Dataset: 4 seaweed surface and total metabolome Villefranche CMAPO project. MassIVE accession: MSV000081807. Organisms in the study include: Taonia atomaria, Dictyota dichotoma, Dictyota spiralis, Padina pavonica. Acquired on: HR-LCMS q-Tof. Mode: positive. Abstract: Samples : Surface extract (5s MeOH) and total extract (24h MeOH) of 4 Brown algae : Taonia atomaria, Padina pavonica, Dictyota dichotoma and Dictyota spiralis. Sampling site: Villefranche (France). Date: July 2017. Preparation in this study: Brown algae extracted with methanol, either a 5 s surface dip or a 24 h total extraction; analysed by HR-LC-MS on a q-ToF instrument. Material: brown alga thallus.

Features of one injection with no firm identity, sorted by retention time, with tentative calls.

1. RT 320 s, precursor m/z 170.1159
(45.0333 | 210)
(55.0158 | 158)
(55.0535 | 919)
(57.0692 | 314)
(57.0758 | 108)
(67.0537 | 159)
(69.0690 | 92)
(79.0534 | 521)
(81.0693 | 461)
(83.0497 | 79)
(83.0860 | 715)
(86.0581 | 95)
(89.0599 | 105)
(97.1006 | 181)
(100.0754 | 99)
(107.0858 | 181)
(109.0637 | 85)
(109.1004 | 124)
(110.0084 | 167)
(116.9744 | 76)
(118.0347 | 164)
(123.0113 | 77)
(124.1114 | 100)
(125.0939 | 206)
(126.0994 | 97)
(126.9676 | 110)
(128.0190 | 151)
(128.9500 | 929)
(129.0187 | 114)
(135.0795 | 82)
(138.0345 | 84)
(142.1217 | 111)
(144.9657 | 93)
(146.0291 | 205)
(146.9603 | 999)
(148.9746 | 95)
The ion is C9H16NO2+.
Peak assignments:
- 142.1217 = C8H16NO+ loss of CO
- 135.0795 = C9H11O+ loss of H2O + NH3
- 124.1114 = C8H14N+ loss of CH2O2
- 109.1004 = C8H13+ loss of CH3NO2
- 109.0637 = C7H9O+ loss of C2H7NO
- 107.0858 = C8H11+ loss of CH5NO2
- 100.0754 = C5H10NO+ loss of C4H6O
- 97.1006 = C7H13+ loss of C2H3NO2
- 83.0860 = C6H11+ loss of C3H5NO2
- 81.0693 = C6H9+ loss of C3H7NO2
- 79.0534 = C6H7+ loss of C3H9NO2
- 69.0690 = C5H9+
- 67.0537 = C5H7+
- 57.0692 = C4H9+
- 55.0535 = C4H7+
- 45.0333 = C2H5O+

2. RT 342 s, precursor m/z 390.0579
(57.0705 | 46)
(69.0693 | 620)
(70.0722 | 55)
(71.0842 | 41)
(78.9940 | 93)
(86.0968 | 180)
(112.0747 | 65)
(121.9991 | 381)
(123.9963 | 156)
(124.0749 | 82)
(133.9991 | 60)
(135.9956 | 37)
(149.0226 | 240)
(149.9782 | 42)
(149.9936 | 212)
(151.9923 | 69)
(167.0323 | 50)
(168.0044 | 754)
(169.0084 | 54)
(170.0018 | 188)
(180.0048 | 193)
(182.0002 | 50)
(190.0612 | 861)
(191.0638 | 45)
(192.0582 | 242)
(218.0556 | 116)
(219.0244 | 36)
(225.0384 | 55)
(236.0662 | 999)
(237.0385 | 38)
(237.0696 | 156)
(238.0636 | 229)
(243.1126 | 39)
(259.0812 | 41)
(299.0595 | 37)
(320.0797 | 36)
By mass alone: 86.0968 C5H12N+, 69.0693 C5H9+. Possible markers: 86.0968 (leucine or isoleucine immonium). Tentative formulas, best first: C16H17NNaO7S+ (97% of fragment height). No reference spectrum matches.

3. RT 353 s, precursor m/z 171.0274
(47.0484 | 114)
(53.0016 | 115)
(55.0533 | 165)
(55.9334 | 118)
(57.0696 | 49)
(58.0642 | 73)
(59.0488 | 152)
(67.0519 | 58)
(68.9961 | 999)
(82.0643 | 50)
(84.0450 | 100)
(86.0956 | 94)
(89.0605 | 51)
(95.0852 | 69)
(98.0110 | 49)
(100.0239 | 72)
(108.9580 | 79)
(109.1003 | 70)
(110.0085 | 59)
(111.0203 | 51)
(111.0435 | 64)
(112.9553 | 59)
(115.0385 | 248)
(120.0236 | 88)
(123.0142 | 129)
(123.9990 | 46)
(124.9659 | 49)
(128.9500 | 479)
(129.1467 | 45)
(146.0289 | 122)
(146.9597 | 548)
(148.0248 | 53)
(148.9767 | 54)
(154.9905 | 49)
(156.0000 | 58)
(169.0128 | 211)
Likely formula C7H6O5 ([M+H]+, ion C7H7O5+).

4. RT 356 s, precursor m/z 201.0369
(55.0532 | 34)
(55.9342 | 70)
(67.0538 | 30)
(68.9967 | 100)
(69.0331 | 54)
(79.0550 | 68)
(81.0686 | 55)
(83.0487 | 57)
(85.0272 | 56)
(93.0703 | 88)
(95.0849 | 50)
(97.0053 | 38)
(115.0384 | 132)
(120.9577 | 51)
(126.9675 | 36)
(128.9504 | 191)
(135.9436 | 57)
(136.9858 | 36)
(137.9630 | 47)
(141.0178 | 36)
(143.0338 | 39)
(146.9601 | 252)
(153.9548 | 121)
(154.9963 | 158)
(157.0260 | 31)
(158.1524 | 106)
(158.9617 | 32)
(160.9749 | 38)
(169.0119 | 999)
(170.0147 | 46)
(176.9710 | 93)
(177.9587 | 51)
Likely formula C8H8O6 ([M+H]+, ion C8H9O6+). This scan alone may not settle the call.
Peak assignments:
- 169.0119 = C7H5O5+ loss of CH4O
- 115.0384 = C5H7O3+ loss of C3H2O3
- 85.0272 = C4H5O2+
- 83.0487 = C5H7O+
- 69.0331 = C4H5O+
- 68.9967 = C3HO2+

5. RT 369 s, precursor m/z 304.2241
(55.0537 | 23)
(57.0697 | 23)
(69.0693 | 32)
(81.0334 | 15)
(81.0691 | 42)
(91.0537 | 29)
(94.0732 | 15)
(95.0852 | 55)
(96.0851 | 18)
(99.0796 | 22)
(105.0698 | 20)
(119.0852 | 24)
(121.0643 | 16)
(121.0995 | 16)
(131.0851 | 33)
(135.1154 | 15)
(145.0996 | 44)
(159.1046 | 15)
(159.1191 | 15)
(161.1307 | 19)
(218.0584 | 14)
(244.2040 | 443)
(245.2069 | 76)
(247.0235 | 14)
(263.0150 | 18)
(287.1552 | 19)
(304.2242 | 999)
Best ion formula, uncertain: C19H30NO2+.
Peak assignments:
- 304.2242 = C19H30NO2+ (precursor)
- 244.2040 = C17H26N+ loss of C2H4O2
- 161.1307 = C12H17+
- 145.0996 = C11H13+
- 131.0851 = C10H11+
- 119.0852 = C9H11+
- 105.0698 = C8H9+
- 99.0796 = C6H11O+
- 95.0852 = C7H11+
- 91.0537 = C7H7+
- 81.0691 = C6H9+
- 69.0693 = C5H9+
- 57.0697 = C4H9+
- 55.0537 = C4H7+

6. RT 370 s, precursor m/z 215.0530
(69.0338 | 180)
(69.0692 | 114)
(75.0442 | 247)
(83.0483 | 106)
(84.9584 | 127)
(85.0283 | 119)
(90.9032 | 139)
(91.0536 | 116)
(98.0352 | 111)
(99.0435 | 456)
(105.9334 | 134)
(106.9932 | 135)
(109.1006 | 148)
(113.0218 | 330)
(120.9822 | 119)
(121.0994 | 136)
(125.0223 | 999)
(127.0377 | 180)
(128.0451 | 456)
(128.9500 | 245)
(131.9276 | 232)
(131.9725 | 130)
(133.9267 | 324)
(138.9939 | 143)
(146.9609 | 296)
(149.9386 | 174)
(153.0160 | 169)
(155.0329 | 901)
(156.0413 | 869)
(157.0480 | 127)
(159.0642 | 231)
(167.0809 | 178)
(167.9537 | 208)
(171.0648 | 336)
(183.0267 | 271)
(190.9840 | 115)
Likely formula C9H10O6 ([M+H]+, ion C9H11O6+).
Peak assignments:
- 183.0267 = C8H7O5+ loss of CH4O
- 171.0648 = C8H11O4+ loss of CO2
- 159.0642 = C7H11O4+ loss of C2O2
- 157.0480 = C7H9O4+ loss of C2H2O2
- 156.0413 = C7H8O4+•
- 155.0329 = C7H7O4+ loss of C2H4O2
- 127.0377 = C6H7O3+ loss of C3H4O3
- 125.0223 = C6H5O3+ loss of C3H6O3
- 113.0218 = C5H5O3+
- 99.0435 = C5H7O2+
- 91.0536 = C7H7+
- 85.0283 = C4H5O2+
- 83.0483 = C5H7O+
- 75.0442 = C3H7O2+
- 69.0692 = C5H9+
- 69.0338 = C4H5O+

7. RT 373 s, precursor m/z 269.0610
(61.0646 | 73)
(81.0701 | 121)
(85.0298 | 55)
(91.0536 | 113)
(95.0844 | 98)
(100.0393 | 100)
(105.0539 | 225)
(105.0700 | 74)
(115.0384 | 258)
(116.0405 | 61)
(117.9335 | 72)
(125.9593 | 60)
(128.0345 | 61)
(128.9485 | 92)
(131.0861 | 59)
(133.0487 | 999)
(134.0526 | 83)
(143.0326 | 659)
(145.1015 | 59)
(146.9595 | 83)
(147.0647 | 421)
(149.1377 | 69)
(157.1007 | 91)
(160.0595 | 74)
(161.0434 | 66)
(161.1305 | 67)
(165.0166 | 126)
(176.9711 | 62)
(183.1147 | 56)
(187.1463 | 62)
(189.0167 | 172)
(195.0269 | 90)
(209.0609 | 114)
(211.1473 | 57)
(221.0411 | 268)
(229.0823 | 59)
By mass alone: 115.0384 C5H7O3+, 105.0700 C8H9+, 105.0539 C4H9O3+, 100.0393 C4H6NO2+, 91.0536 C7H7+, 81.0701 C6H9+, 61.0646 C3H9O+. Tentative formulas, best first: C10H14NaO7+ (75% of fragment height). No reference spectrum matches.

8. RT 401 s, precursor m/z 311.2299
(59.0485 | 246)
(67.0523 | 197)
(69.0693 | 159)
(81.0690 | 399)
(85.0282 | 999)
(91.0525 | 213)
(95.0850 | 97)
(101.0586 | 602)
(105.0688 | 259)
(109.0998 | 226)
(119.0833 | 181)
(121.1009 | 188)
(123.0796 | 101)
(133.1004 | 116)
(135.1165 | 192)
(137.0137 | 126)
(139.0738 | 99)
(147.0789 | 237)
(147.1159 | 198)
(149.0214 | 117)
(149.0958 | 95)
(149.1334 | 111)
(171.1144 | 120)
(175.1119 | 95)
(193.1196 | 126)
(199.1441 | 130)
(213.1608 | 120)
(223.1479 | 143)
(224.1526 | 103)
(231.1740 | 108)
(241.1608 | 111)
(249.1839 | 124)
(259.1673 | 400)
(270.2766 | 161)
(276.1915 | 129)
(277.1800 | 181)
By mass alone: 109.0998 C8H13+, 105.0688 C8H9+, 95.0850 C7H11+, 85.0282 C4H5O2+, 81.0690 C6H9+, 69.0693 C5H9+, 59.0485 C3H7O+. Tentative formulas, best first: C17H31N2O3+ (61% of fragment height). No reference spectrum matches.
